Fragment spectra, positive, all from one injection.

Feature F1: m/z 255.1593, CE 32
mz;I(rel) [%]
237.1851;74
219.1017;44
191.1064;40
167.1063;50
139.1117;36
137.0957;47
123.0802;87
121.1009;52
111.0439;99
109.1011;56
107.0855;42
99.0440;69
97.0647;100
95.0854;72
C14H23O4+; most likely C14H22O4 as [M+H]+. No structure assigned. The spectrum may be mixed. RT = 0.8 min.
Fragment ions: 191.1064: C12H15O2+ (C2H8O2 lost); 167.1063: C10H15O2+ (C4H8O2 lost); 139.1117: C9H15O+; 137.0957: C9H13O+; 111.0439: C6H7O2+; 109.1011: C8H13+; 107.0855: C8H11+; 99.0440: C5H7O2+; 97.0647: C6H9O+; 95.0854: C7H11+

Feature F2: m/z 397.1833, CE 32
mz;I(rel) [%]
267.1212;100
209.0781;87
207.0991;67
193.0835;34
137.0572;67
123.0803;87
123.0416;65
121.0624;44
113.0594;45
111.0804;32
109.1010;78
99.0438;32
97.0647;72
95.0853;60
Ion formula probably C18H30NaO8+. The spectrum may be mixed. RT = 0.8 min.
Fragment ions: 209.0781: C9H14NaO4+; 207.0991: C10H16NaO3+; 193.0835: C9H14NaO3+; 137.0572: C6H10NaO2+; 123.0416: C5H8NaO2+; 121.0624: C6H10NaO+; 113.0594: C6H9O2+; 111.0804: C7H11O+; 109.1010: C8H13+; 99.0438: C5H7O2+; 97.0647: C6H9O+; 95.0853: C7H11+

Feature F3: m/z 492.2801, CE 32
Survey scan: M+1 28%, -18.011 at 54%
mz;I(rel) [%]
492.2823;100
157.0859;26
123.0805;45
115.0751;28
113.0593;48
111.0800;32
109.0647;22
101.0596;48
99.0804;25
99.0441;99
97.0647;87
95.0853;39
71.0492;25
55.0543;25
Composition C23H42NO10+; not identified further. This scan alone may not settle the call. RT = 0.8 min.
Fragment ions: 492.2823: C23H42NO10+ precursor; 157.0859: C8H13O3+; 115.0751: C6H11O2+; 113.0593: C6H9O2+; 111.0800: C7H11O+; 109.0647: C7H9O+; 101.0596: C5H9O2+; 99.0804: C6H11O+; 99.0441: C5H7O2+; 97.0647: C6H9O+; 95.0853: C7H11+; 71.0492: C4H7O+; 55.0543: C4H7+

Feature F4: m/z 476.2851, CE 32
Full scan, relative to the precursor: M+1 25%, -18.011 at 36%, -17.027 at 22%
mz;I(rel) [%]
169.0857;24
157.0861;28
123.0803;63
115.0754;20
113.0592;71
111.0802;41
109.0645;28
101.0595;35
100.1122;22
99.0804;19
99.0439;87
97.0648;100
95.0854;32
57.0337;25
Candidate ion formulas, none certain: C23H42NO9+ 0.64; C27H42NO4S+ 0.14. If C23H42NO9+: main product ions: 169.0857 C9H13O3+, 157.0861 C8H13O3+, 115.0754 C6H11O2+, 113.0592 C6H9O2+, 111.0802 C7H11O+, 109.0645 C7H9O+, 101.0595 C5H9O2+, 99.0804 C6H11O+, 99.0439 C5H7O2+, 97.0648 C6H9O+, 95.0854 C7H11+, 57.0337 C3H5O+. RT = 0.8 min

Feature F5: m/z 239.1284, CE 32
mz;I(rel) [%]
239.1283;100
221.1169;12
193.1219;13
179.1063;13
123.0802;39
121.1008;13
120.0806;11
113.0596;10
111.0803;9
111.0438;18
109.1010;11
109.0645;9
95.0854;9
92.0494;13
Losses from the precursor: CH2O2 to 193.1219, C2H4O2 to 179.1063. Candidate ion formulas, none certain: C13H19O4+ 0.93. If right, neutral C13H18O4, [M+H]+. If C13H19O4+: assigned ions: 221.1169 C13H17O3+, 193.1219 C12H17O2+, 179.1063 C11H15O2+, 113.0596 C6H9O2+, 111.0803 C7H11O+, 111.0438 C6H7O2+, 109.1010 C8H13+, 109.0645 C7H9O+, 95.0854 C7H11+. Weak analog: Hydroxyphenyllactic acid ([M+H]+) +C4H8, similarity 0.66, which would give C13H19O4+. The spectrum may be mixed. RT = 0.8 min

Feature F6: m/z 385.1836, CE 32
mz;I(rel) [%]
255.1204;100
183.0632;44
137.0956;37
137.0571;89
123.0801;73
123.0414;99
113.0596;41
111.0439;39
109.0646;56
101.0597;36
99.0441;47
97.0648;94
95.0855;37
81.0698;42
Fragments with one fitting formula: 95.0855 C7H11+, 81.0698 C6H9+. Candidate ion formulas, none certain: C17H30NaO8+ 0.16. The spectrum may be mixed. RT = 0.8 min

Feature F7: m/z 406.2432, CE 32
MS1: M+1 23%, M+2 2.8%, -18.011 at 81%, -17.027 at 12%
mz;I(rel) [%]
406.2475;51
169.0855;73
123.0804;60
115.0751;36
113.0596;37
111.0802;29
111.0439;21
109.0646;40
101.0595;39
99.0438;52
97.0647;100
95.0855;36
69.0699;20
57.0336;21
Candidate ion formulas, none certain: C19H36NO8+ 0.60. If C19H36NO8+: peaks explained: 169.0855 C9H13O3+, 115.0751 C6H11O2+, 113.0596 C6H9O2+, 111.0802 C7H11O+, 111.0439 C6H7O2+, 109.0646 C7H9O+, 101.0595 C5H9O2+, 99.0438 C5H7O2+, 97.0647 C6H9O+, 95.0855 C7H11+, 69.0699 C5H9+, 57.0336 C3H5O+. RT = 0.8 min

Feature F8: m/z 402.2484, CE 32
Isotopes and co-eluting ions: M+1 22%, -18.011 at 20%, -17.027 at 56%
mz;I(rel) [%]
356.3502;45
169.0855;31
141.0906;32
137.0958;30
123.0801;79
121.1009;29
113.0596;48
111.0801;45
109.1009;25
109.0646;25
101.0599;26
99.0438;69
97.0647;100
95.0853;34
Ion formula probably C20H36NO7+. RT = 0.8 min.
Fragment ions: 169.0855: C9H13O3+; 141.0906: C8H13O2+; 137.0958: C9H13O+; 113.0596: C6H9O2+; 111.0801: C7H11O+; 109.1009: C8H13+; 109.0646: C7H9O+; 101.0599: C5H9O2+; 99.0438: C5H7O2+; 97.0647: C6H9O+; 95.0853: C7H11+

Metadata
Species: Mus musculus
Acquired on: Thermo Q Exactive HF hybrid Orbitrap
Medium: standard chow diet
Material: liver
Title: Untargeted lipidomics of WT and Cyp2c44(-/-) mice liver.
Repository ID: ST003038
